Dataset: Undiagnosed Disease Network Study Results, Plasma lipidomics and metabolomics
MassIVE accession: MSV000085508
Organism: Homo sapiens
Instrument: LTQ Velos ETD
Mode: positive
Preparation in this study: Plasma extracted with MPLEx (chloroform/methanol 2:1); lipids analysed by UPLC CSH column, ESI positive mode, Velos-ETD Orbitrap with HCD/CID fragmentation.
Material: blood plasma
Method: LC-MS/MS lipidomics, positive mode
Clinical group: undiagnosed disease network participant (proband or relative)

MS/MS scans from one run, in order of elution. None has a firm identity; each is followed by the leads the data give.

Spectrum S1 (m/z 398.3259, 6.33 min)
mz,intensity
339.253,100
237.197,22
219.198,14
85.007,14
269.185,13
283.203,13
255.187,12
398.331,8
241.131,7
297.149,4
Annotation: Tentative composition C23H44NO4+.
Assigned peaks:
398.331 precursor
339.253 C20H35O4+ (C3H9N lost)
219.198 C15H25N+•

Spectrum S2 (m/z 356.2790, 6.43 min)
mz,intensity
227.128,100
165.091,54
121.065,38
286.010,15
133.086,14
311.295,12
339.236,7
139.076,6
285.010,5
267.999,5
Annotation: [M+NH4]+ of C20H34O4; best candidate, uncertain: CC(C)(C)CC(C)(C)c1ccc(OCCOCCOCCO)cc1. Likely class: Benzene and substituted derivatives.
Possible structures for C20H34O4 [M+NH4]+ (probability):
CC(C)(C)CC(C)(C)c1ccc(OCCOCCOCCO)cc1, p=63%
CCCCCC(C)(C)c1ccc(OCCOCCOCCO)cc1, p=6%
something else, p=31%
Assigned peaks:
227.128 C12H19O4+ (C8H19N lost)
165.091 C10H13O2+ (C10H25NO2 lost)
139.076 C8H11O2+
121.065 C8H9O+

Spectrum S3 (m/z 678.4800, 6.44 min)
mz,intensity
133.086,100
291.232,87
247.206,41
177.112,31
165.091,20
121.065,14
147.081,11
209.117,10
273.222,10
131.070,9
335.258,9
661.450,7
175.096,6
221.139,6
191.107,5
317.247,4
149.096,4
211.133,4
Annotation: Tentatively CCCCCCCCCc1ccc(OCCOCCOCCOCCOCCOCCOCCOCCOCCOCCO)cc1 or a related isomer (C35H64O11, [M+NH4]+). Likely class: Phenol ethers.
Possible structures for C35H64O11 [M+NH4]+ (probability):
CCCCCCCCCc1ccc(OCCOCCOCCOCCOCCOCCOCCOCCOCCOCCO)cc1, p=34%
CC(C)CC(C)CC(C)c1ccc(OCCOCCOCCOCCOCCOCCOCCOCCOCCOCCO)cc1, p=6%
CCC(C)CCC(CC)c1ccc(OCCOCCOCCOCCOCCOCCOCCOCCOCCOCCO)cc1, p=6%
CCCCCCC(C)(C)c1ccc(OCCOCCOCCOCCOCCOCCOCCOCCOCCOCCO)cc1, p=4%
CC(C)CCCCCCc1ccc(OCCOCCOCCOCCOCCOCCOCCOCCOCCOCCO)cc1, p=3%
something else, p=47%
Assigned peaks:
335.258 C21H35O3+
317.247 C21H33O2+
291.232 C19H31O2+
273.222 C19H29O+
247.206 C17H27O+
221.139 C10H21O5+
211.133 C12H19O3+
209.117 C12H17O3+
191.107 C12H15O2+
177.112 C8H17O4+
175.096 C8H15O4+
165.091 C10H13O2+
149.096 C10H13O+
147.081 C10H11O+
133.086 C6H13O3+
131.070 C6H11O3+
121.065 C8H9O+

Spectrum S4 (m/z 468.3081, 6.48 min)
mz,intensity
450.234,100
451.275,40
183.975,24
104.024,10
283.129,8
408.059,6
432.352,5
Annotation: Composition C22H47NO7P+; not identified further. A better scan would help confirm this. Some main peaks are unassigned, so the spectrum may be mixed.

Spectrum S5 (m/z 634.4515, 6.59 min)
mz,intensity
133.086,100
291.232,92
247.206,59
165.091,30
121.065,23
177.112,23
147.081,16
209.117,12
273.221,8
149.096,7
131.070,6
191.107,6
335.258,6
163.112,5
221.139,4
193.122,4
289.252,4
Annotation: [M+NH4]+ of C33H60O10; best candidate, uncertain: Nonoxynol-9, CCCCCCCCCc1ccc(OCCOCCOCCOCCOCCOCCOCCOCCOCCO)cc1. Likely class: Phenol ethers.
Possible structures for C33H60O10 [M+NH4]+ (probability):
Nonoxynol-9, CCCCCCCCCc1ccc(OCCOCCOCCOCCOCCOCCOCCOCCOCCO)cc1, p=52%
CCC(C)CCC(CC)c1ccc(OCCOCCOCCOCCOCCOCCOCCOCCOCCO)cc1, p=7%
CCC(C)CC(C)(CC)c1ccc(OCCOCCOCCOCCOCCOCCOCCOCCOCCO)cc1, p=6%
CCCCCCC(C)(C)c1ccc(OCCOCCOCCOCCOCCOCCOCCOCCOCCO)cc1, p=5%
something else, p=30%
Assigned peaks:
335.258 C21H35O3+
291.232 C19H31O2+
289.252 C20H33O+
273.221 C19H29O+
247.206 C17H27O+
221.139 C10H21O5+
209.117 C12H17O3+
193.122 C12H17O2+
191.107 C12H15O2+
177.112 C8H17O4+
165.091 C10H13O2+
163.112 C11H15O+
149.096 C10H13O+
147.081 C10H11O+
133.086 C6H13O3+
131.070 C6H11O3+
121.065 C8H9O+

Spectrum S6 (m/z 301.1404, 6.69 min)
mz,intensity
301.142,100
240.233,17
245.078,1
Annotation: Composition C16H22NaO4+; not identified further. This ion alone may not settle the call.

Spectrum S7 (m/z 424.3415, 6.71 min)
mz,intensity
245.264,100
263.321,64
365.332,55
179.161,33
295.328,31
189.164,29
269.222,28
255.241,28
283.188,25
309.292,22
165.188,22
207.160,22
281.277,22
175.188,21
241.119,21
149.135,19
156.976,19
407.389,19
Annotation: Tentative composition C25H46NO4+. Some main peaks are unassigned, so the spectrum may be mixed.

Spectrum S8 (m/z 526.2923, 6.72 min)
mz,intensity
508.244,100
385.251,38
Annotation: Tentative composition C30H36N7O2+. A better scan would help confirm this. Some main peaks are unassigned, so the spectrum may be mixed.

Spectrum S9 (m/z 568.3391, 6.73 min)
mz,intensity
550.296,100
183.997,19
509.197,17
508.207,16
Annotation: Composition C30H51NO7P+; not identified further. A better scan would help confirm this. Some main peaks are unassigned, so the spectrum may be mixed.

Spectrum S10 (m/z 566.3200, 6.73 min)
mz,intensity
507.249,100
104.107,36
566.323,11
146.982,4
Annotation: Probably LPC 20:4, C28H50NO7P, as [M+Na]+.
Assigned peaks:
566.323 precursor
507.249 C25H41NaO7P+ (C3H9N lost)
146.982 C2H5NaO4P+
104.107 C5H14NO+

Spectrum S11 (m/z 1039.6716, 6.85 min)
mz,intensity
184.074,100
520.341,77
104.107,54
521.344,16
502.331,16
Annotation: Tentative composition C52H101N2O14P2+. Likely class: Glycerophospholipids.
Assigned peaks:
184.074 C5H15NO4P+
104.107 C5H14NO+

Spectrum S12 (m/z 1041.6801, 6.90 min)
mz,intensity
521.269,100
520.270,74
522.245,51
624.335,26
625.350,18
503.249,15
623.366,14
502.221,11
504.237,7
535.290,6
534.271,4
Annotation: Tentative composition C52H101N2O14P2+. The selected precursor is its M+2 isotope peak.

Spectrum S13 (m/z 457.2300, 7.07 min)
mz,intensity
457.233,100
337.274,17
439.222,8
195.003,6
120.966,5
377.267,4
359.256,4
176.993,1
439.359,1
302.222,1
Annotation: Composition C21H39NaO7P+; not identified further. Likely class: Glycerophospholipids.
Assigned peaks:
457.233 precursor
439.222 C21H37NaO6P+ (H2O lost)
377.267 C21H38NaO4+ (HPO3 lost)
359.256 C21H36NaO3+ (H3PO4 lost)
195.003 C3H9NaO6P+
176.993 C3H7NaO5P+

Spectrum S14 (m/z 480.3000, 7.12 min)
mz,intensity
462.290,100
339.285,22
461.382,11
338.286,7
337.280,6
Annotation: Tentative composition C23H45NO7P+. The selected precursor is its M+2 isotope peak.

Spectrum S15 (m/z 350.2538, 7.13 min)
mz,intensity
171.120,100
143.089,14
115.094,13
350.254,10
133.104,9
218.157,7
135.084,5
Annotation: Candidate ion formulas, none certain: C18H40NOS2+ 0.14. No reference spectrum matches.

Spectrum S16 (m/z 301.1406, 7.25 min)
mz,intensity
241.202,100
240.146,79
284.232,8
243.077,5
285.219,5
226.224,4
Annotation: Composition C16H22NaO4+; not identified further. This ion alone may not settle the call.

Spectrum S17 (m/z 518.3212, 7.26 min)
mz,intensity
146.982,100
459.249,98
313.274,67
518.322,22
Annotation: Tentatively the lipid LPC 16:0 (C24H50NO7P, [M+Na]+).
Assigned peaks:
518.322 precursor
459.249 C21H41NaO7P+ (C3H9N lost)
313.274 C19H37O3+
146.982 C2H5NaO4P+

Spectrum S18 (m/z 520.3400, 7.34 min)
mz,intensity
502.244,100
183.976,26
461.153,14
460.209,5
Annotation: Composition C26H51NO7P+; not identified further. A better scan would help confirm this. Some main peaks are unassigned, so the spectrum may be mixed.

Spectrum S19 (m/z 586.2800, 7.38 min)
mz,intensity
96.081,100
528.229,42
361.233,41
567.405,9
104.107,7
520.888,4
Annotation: Small ions: 104.107 C5H14NO+, 96.081 C6H10N+. No confident formula. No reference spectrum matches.

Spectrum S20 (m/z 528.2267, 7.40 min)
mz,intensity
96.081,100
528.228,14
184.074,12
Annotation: Small ions: 96.081 C6H10N+. No confident formula. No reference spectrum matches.

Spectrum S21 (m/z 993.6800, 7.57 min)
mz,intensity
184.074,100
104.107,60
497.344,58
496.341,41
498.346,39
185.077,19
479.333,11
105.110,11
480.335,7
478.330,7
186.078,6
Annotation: Tentative composition C48H101N2O14P2+. The selected precursor is its M+2 isotope peak.

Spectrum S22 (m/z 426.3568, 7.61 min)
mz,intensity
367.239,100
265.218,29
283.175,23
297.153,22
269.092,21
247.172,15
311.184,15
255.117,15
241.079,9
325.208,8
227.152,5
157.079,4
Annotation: Tentative composition C25H48NO4+. A better scan would help confirm this. Some main peaks are unassigned, so the spectrum may be mixed.

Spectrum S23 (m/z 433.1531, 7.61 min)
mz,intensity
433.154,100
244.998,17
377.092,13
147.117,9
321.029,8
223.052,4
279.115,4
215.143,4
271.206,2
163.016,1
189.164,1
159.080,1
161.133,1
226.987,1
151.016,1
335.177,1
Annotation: Neutral losses: C4H8 to 377.092. Small ions: 161.133 C12H17+, 147.117 C11H15+. Candidate ion formulas, none certain: C24H27NaO4P+ 0.29. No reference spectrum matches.

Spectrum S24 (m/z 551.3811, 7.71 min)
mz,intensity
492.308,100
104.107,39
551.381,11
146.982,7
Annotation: Neutral losses: C3H9N to 492.308. Small ions: 104.107 C5H14NO+. Commonly read as 104.107 (choline), though other structures fit. No confident formula. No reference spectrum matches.

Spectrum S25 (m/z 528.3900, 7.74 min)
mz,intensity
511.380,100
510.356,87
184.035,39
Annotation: Tentative composition C29H54NO7+. A better scan would help confirm this. Some main peaks are unassigned, so the spectrum may be mixed.
